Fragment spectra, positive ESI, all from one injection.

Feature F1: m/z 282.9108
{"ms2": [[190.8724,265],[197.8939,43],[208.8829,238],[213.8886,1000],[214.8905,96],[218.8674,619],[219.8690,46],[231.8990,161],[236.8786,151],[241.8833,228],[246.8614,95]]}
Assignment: Likely inorganic or metal-containing ion. (p = 0.80). It comes off at 17 s.

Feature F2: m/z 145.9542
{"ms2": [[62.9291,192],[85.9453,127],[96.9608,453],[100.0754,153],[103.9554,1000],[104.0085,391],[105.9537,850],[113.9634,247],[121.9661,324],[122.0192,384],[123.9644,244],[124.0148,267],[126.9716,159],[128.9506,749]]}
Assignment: Likely inorganic or metal-containing ion. (p = 0.80). It comes off at 16 s.

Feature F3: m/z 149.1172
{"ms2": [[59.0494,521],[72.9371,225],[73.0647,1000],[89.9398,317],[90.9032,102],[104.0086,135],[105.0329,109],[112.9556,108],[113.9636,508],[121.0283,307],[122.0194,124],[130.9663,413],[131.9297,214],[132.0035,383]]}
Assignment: Ion C7H17O3+, likely [M+H]+ of C7H16O3; structure open. It comes off at 16 s.

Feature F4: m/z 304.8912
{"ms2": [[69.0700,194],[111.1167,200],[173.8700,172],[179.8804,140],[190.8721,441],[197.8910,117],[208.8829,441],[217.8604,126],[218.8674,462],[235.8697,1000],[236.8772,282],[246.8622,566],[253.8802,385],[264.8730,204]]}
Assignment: Likely inorganic or metal-containing ion. (p = 0.80). It comes off at 16 s.

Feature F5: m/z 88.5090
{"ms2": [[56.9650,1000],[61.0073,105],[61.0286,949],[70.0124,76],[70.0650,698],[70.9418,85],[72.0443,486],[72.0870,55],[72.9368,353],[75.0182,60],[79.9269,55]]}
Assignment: Unknown. It comes off at 15 s.

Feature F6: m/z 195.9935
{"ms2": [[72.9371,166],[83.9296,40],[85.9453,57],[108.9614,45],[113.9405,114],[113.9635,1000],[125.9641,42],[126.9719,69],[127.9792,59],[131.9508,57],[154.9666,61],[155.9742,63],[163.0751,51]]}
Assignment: Likely inorganic or metal-containing ion. (p = 0.80). It comes off at 16 s.

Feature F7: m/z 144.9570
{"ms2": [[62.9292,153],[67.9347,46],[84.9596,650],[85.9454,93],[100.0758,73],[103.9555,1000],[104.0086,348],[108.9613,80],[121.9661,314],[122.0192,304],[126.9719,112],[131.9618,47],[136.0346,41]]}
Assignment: Likely inorganic or metal-containing ion. (p = 0.80). It comes off at 17 s.

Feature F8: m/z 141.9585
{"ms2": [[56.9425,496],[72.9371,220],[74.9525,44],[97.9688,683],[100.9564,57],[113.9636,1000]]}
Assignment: Likely inorganic or metal-containing ion. (p = 0.80). It comes off at 17 s.

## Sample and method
Organisms in the study include: Aspergillaceae sp., Meruliaceae sp.
Instrument: Q Exactive Plus
Study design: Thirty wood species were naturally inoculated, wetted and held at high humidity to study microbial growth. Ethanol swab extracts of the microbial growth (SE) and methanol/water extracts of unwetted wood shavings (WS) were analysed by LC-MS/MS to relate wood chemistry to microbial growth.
Method: reverse phase LC-MS/MS, Q Exactive Plus
Extract: ethanol swab extract
Material: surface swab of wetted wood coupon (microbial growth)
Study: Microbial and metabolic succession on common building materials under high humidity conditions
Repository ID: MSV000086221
